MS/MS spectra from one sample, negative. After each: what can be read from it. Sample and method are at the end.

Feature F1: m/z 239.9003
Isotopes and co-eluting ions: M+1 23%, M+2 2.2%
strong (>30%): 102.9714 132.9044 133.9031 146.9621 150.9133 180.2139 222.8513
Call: Likely inorganic or metal-containing ion. This scan alone may not settle the call. (p = 0.78). tR 0.4 min. Collision energy 15.

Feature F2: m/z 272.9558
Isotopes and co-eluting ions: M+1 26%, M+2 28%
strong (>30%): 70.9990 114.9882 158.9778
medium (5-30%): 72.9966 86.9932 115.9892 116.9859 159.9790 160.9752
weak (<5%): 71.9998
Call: Likely inorganic or metal-containing ion. This scan alone may not settle the call. (p = 0.78). tR 0.6 min. Collision energy 15.

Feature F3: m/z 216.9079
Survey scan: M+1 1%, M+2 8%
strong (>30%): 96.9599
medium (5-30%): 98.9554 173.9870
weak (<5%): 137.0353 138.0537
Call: Likely inorganic or metal-containing ion. This scan alone may not settle the call. (p = 0.76). tR 0.9 min. Collision energy 15.

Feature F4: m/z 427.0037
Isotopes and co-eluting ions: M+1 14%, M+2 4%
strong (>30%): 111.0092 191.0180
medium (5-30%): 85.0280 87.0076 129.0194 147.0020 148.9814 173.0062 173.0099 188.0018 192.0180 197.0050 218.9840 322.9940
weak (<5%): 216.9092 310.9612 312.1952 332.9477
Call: Not annotated. tR 1.1 min. Collision energy 15.

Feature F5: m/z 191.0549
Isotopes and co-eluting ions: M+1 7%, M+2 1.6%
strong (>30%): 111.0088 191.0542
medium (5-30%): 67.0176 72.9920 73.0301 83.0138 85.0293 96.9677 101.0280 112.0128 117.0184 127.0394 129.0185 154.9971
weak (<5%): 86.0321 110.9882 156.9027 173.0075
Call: Ion C7H11O6-, likely [M-H]- of C7H12O6; structure open. (p = 0.84). tR 0.8 min. Collision energy 15.
Annotated peaks: 67.0176 = C4H3O- | 72.9920 = C2HO3- | 73.0301 = C3H5O2- | 83.0138 = C4H3O2- | 85.0293 = C4H5O2- | 111.0088 = C5H3O3- (C2H8O3 lost) | 117.0184 = C4H5O4- (C3H6O2 lost) | 127.0394 = C6H7O3- (CH2O2 + H2O lost) | 129.0185 = C5H5O4- (C2H6O2 lost) | 191.0542 = precursor
Possible structures for C7H12O6 [M-H]- (probability): 2-(1,2-dihydroxypropyl)butanedioic acid, CC(O)C(O)C(CC(=O)O)C(=O)O: 7% | Quinic acid, O=C(O)C1(O)CC(O)C(O)C(O)C1: 6% | something else: 87%

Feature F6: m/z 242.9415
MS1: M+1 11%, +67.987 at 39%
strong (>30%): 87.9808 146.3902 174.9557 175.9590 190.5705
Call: Likely inorganic or metal-containing ion. This scan alone may not settle the call. (p = 0.78). tR 0.5 min. Collision energy 15.

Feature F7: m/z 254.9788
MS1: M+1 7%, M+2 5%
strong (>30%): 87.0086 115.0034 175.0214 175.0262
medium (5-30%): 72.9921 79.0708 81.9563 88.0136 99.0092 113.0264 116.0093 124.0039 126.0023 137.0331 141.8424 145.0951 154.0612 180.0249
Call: Mass differences fit SO3 to 175.0214. tR 0.8 min. Collision energy 15.

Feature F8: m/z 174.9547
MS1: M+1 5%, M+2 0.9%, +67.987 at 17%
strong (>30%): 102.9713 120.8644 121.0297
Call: Likely inorganic or metal-containing ion. This scan alone may not settle the call. (p = 0.77). tR 0.2 min. Collision energy 15.

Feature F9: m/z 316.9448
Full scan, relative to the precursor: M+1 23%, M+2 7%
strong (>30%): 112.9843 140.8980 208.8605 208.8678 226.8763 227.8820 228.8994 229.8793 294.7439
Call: Likely inorganic or metal-containing ion. This scan alone may not settle the call. (p = 0.77). tR 0.5 min. Collision energy 15.

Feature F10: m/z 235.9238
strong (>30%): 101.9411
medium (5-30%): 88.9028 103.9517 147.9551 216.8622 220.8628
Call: Likely inorganic or metal-containing ion. This scan alone may not settle the call. (p = 0.78). tR 0.1 min. Collision energy 15.

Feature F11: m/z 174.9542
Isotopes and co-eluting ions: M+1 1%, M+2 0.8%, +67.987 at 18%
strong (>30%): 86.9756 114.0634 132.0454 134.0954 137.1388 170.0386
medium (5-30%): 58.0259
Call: Likely inorganic or metal-containing ion. This scan alone may not settle the call. (p = 0.77). tR 0.3 min. Collision energy 15.

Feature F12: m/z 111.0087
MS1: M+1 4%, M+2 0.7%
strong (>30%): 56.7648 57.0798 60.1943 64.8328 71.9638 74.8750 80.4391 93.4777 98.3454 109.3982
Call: Composition C5H3O3-; not identified further. Much of the strong signal is not assigned to this ion. tR 1.0 min. Collision energy 15.

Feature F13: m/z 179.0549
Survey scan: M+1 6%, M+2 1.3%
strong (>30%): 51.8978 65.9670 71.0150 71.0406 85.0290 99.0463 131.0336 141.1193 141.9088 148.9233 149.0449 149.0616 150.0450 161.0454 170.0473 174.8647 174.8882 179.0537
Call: Mass differences fit H2O to 161.0454, CH2O to 149.0449. tR 0.8 min. Collision energy 15.

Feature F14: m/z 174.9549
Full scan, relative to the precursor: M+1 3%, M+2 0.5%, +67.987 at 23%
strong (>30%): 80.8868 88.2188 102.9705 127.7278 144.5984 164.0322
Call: Likely inorganic or metal-containing ion. This scan alone may not settle the call. (p = 0.78). tR 0.1 min. Collision energy 15.

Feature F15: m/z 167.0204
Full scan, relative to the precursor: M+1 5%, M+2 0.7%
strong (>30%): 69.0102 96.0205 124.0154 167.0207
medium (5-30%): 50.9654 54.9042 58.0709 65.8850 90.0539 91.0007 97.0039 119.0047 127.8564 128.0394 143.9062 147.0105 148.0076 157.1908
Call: [M-H]- of C5H4N4O3; best candidate, uncertain: Uric acid, O=c1[nH]c(=O)c2[nH]c(O)nc2[nH]1. Likely class: Imidazopyrimidines. (p = 0.61). tR 0.9 min. Collision energy 15.
Annotated peaks: 69.0102 = C2HN2O- (C3H2N2O2 lost) | 96.0205 = C3H2N3O- (C2HNO2 lost) | 97.0039 = C3HN2O2- (C2H2N2O lost) | 124.0154 = C4H2N3O2- (HNCO lost) | 167.0207 = precursor
Possible structures for C5H4N4O3 [M-H]- (probability): Uric acid, O=c1[nH]c(=O)c2[nH]c(O)nc2[nH]1: 61% | 2,4-dihydro-1H-pyrazolo[4,3-d]pyrimidine-3,5,7-trione, O=c1[nH]c(=O)c2[nH][nH]c(=O)c2[nH]1: 10% | something else: 29%

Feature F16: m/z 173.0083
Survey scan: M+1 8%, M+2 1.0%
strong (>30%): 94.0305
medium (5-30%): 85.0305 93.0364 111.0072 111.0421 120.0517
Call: Composition C6H5O6-; not identified further. Much of the strong signal is not assigned to this ion. tR 0.9 min. Collision energy 15.

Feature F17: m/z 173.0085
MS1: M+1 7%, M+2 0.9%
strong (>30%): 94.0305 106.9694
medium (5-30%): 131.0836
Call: Composition C6H5O6-; not identified further. This scan alone may not settle the call. Much of the strong signal is not assigned to this ion. tR 1.0 min. Collision energy 15.

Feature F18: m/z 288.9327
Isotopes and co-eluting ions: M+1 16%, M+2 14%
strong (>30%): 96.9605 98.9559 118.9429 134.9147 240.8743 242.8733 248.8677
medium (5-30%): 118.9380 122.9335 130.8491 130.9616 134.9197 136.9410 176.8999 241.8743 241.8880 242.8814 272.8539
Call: Likely inorganic or metal-containing ion. This scan alone may not settle the call. (p = 0.78). tR 0.7 min. Collision energy 15.

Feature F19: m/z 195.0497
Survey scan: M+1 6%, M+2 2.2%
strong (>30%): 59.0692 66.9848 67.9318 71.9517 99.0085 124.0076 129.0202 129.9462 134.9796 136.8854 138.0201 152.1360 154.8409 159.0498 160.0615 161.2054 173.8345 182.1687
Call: Composition C6H11O7-; not identified further. This scan alone may not settle the call. Much of the strong signal is not assigned to this ion. tR 0.7 min. Collision energy 15.

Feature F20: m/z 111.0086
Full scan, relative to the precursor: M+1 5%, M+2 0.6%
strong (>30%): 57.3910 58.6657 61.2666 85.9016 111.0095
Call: Composition C5H3O3-; not identified further. Possibly formed in the source. Much of the strong signal is not assigned to this ion. tR 0.9 min. Collision energy 15.

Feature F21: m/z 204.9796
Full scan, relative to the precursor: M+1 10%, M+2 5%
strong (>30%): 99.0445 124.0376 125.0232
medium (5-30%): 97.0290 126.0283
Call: Best ion formula, uncertain: C6H5O6S-. This scan alone may not settle the call. Much of the strong signal is not assigned to this ion. tR 0.9 min. Collision energy 15.

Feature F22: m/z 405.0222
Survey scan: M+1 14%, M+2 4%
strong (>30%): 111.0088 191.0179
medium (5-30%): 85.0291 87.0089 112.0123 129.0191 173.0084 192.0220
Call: Not annotated. tR 1.0 min. Collision energy 15.

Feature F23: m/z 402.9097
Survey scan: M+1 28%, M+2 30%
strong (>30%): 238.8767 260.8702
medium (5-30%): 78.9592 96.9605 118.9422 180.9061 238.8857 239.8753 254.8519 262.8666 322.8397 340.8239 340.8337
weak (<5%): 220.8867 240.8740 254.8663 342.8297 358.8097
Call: Likely inorganic or metal-containing ion. This scan alone may not settle the call. (p = 0.78). tR 0.7 min. Collision energy 15.

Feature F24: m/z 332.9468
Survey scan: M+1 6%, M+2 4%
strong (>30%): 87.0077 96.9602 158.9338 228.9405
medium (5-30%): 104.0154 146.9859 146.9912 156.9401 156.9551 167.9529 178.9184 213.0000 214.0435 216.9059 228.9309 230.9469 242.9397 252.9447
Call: No confident match or formula. tR 1.1 min. Collision energy 15.

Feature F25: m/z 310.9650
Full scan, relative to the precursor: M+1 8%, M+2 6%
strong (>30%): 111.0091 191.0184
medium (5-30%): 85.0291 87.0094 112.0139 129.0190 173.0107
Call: Formula candidates: C7H7N2O8S2- 0.38. tR 1.1 min. Collision energy 15.

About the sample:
Acquired on: Waters SYNAPT G2-S
